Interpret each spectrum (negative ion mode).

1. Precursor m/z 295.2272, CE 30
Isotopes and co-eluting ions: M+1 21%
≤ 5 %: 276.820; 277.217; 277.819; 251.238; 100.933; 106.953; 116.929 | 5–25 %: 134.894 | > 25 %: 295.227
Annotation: Ion formula C18H31O3-; adduct and structure open. tR 6.0 min.

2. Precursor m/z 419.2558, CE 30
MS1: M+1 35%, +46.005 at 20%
≤ 5 %: 284.267; 419.254 [C21H40O6P- precursor]; 283.234; 383.351 | 5–25 %: 152.996 [C3H6O5P-] | > 25 %: 283.264 [C18H35O2-]
Annotation: [M-H]- of C21H41O6P; a weak lead is CPA(18:0/0:0), CCCCCCCCCCCCCCCCCC(=O)OCC1COP(=O)(O)O1 or something close to it. Confidence 0.59. tR 5.9 min.
Chance of each structure for C21H41O6P [M-H]-: CPA(18:0/0:0), CCCCCCCCCCCCCCCCCC(=O)OCC1COP(=O)(O)O1, p=59%; other, p=41%

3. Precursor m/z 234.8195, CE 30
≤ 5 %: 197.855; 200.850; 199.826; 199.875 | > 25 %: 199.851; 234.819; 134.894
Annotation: Likely inorganic or metal-containing ion. Confidence 0.80. tR 6.0 min.

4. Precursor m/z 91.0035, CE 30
> 25 %: 44.998 [CHO2- (loss of CH2O2)]
Annotation: Ion formula C2H3O4-; adduct and structure open. This scan alone may not settle the call. Confidence 0.90. tR 6.0 min.

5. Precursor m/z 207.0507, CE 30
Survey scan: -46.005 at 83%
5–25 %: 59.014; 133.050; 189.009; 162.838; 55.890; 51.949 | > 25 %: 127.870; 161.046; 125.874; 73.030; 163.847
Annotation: Ion formula C7H11O7-; adduct and structure open. Some main peaks are unassigned, so the spectrum may be mixed. tR 5.9 min.

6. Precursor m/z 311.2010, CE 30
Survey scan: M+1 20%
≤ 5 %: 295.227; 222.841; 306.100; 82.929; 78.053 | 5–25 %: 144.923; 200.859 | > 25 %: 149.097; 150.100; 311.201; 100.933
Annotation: Ion C21H27O2-, likely [M-H]- of C21H28O2; structure open. tR 6.0 min.

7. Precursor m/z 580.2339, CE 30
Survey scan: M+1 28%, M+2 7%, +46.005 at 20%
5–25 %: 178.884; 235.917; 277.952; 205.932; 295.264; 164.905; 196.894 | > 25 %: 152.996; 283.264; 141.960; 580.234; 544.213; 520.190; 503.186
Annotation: Neutral losses: 2 H2O to 544.213. Formula candidates: C25H43NO10PS-, score 0.18. tR 6.1 min.

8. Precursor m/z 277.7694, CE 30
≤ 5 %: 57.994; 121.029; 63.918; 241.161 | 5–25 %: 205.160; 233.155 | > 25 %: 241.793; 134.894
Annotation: Likely inorganic or metal-containing ion. Confidence 0.80. tR 5.9 min.

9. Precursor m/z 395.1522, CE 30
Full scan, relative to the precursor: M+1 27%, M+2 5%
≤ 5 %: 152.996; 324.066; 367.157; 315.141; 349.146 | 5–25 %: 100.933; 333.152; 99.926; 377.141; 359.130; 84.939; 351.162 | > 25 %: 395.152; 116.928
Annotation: Neutral losses: H2O to 377.141, 2 H2O to 359.130, CO2 to 351.162. tR 6.0 min.

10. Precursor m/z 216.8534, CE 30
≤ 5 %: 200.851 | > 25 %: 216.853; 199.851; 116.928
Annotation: Likely inorganic or metal-containing ion. Confidence 0.80. tR 6.1 min.

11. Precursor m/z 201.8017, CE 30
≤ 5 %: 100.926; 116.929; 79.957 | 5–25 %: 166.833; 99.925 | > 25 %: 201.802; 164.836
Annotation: Likely inorganic or metal-containing ion. Confidence 0.80. tR 6.0 min.

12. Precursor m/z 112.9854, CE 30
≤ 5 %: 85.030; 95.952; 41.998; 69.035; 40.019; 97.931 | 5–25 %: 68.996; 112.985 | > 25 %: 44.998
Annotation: Ion formula C2F3O2-; adduct and structure open. Some main peaks are unassigned, so the spectrum may be mixed. tR 6.0 min.

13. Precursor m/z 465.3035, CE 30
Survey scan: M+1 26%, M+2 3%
≤ 5 %: 404.189; 270.251; 152.996; 140.012; 214.049; 125.873; 98.956; 78.959 | 5–25 %: 116.928; 196.038; 100.933 | > 25 %: 269.248 [C17H33O2-]; 96.960 [HO4S-]; 465.304 [C27H45O4S- precursor]
Annotation: Likely cholesterol sulfate, CC(C)CCCC(C)C1CCC2C3CC=C4CC(OS(=O)(=O)O)CCC4(C)C3CCC12C or a close isomer (C27H46O4S, [M-H]-). Confidence 0.72. tR 6.0 min.
Chance of each structure for C27H46O4S [M-H]-: cholesterol sulfate, CC(C)CCCC(C)C1CCC2C3CC=C4CC(OS(=O)(=O)O)CCC4(C)C3CCC12C, p=34%; CC(CCC(C)(C)C)C1CCC2C3CC=C4CC(OS(=O)(=O)O)CCC4(C)C3CCC12C, p=4%; other, p=62%

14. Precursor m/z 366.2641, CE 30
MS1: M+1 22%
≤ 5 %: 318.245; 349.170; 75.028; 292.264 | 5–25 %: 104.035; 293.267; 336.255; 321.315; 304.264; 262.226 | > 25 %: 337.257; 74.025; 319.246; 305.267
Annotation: Ion formula C21H36NO4-; adduct and structure open. Some main peaks are unassigned, so the spectrum may be mixed. tR 6.0 min.

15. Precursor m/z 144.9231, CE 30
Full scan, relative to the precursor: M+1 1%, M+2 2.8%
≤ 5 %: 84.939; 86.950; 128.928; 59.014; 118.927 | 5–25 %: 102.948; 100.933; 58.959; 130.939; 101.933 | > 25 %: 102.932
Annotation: Likely inorganic or metal-containing ion. Confidence 0.80. tR 6.0 min.

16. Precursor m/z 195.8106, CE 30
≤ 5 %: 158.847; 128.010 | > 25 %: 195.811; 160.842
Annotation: Likely inorganic or metal-containing ion. This scan alone may not settle the call. Confidence 0.71. tR 6.0 min.

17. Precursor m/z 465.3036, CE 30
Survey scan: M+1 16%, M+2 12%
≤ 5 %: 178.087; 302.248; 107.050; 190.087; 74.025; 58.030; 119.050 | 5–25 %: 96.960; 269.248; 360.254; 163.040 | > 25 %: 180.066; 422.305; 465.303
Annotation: Ion formula C27H45O4S-; adduct and structure open. This scan alone may not settle the call. Some main peaks are unassigned, so the spectrum may be mixed. tR 6.1 min.

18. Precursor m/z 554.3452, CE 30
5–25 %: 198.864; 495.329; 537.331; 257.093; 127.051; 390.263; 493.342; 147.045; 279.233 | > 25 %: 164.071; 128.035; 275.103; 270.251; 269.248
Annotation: Unassigned. tR 6.0 min.

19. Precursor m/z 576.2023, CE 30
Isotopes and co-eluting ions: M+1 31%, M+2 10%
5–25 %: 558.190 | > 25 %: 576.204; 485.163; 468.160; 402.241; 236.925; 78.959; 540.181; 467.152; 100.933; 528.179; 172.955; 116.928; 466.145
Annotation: Neutral losses: 2 H2O to 540.181. tR 6.0 min.

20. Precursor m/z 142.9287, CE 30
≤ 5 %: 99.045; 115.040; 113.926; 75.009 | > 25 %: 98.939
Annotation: Likely inorganic or metal-containing ion. Confidence 0.80. tR 6.0 min.

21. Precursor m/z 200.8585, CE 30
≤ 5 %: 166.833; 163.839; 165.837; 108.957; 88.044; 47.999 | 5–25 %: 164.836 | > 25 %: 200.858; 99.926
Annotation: Likely inorganic or metal-containing ion. Confidence 0.80. tR 6.0 min.

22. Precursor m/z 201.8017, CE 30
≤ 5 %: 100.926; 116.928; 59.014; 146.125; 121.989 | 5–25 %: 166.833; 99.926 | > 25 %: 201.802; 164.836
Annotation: Likely inorganic or metal-containing ion. Confidence 0.80. tR 6.1 min.

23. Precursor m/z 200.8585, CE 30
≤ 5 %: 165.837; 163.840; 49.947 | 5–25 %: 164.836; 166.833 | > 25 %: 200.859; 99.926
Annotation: Likely inorganic or metal-containing ion. Confidence 0.80. tR 6.0 min.

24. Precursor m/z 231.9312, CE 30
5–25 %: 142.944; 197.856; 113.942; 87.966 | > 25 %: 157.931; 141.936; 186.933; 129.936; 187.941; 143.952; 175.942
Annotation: Likely inorganic or metal-containing ion. Confidence 0.80. tR 6.0 min.

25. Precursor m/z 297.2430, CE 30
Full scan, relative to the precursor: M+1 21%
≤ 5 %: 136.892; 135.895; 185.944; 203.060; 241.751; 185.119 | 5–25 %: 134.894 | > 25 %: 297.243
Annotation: Ion formula C18H33O3-; adduct and structure open. Possibly formed in the source. tR 6.0 min.

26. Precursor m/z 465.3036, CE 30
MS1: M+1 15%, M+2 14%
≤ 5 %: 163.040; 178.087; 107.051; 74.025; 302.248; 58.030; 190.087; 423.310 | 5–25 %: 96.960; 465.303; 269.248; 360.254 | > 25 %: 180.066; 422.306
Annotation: Ion formula C27H45O4S-; adduct and structure open. This scan alone may not settle the call. Some main peaks are unassigned, so the spectrum may be mixed. tR 6.1 min.

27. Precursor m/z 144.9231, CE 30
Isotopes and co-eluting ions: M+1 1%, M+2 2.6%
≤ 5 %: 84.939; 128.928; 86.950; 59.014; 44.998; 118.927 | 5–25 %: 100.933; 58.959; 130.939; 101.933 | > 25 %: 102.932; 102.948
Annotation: Likely inorganic or metal-containing ion. Confidence 0.80. tR 6.0 min.

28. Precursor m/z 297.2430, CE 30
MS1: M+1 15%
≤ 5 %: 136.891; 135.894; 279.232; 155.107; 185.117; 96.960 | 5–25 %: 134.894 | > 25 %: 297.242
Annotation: Ion formula C18H33O3-; adduct and structure open. tR 5.9 min.

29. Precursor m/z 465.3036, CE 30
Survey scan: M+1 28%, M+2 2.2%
≤ 5 %: 116.928; 100.933; 180.066; 270.252; 152.996; 269.286; 97.959; 98.956; 125.874; 408.234 | 5–25 %: 196.038 | > 25 %: 96.960 [HO4S-]; 465.303 [C27H45O4S- precursor]; 269.248 [C17H33O2-]
Annotation: [M-H]- of C27H46O4S; a weak lead is cholesterol sulfate, CC(C)CCCC(C)C1CCC2C3CC=C4CC(OS(=O)(=O)O)CCC4(C)C3CCC12C or something close to it. Confidence 0.69. tR 6.0 min.
Chance of each structure for C27H46O4S [M-H]-: cholesterol sulfate, CC(C)CCCC(C)C1CCC2C3CC=C4CC(OS(=O)(=O)O)CCC4(C)C3CCC12C, p=33%; CC(CCC(C)(C)C)C1CCC2C3CC=C4CC(OS(=O)(=O)O)CCC4(C)C3CCC12C, p=4%; other, p=63%

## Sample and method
Sample origin: Mus musculus
Mass spectrometer: Thermo Orbitrap Exploris 120
Preparation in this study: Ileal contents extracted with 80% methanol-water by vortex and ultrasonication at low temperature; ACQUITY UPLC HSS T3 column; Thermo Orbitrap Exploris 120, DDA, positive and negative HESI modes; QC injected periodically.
Treatment: saline control (gavage)
Material: ileal contents
Strain: C57BL/6J
Dose: 0 mg/kg
Time: 8 weeks
Extract: 80% methanol-water
Study: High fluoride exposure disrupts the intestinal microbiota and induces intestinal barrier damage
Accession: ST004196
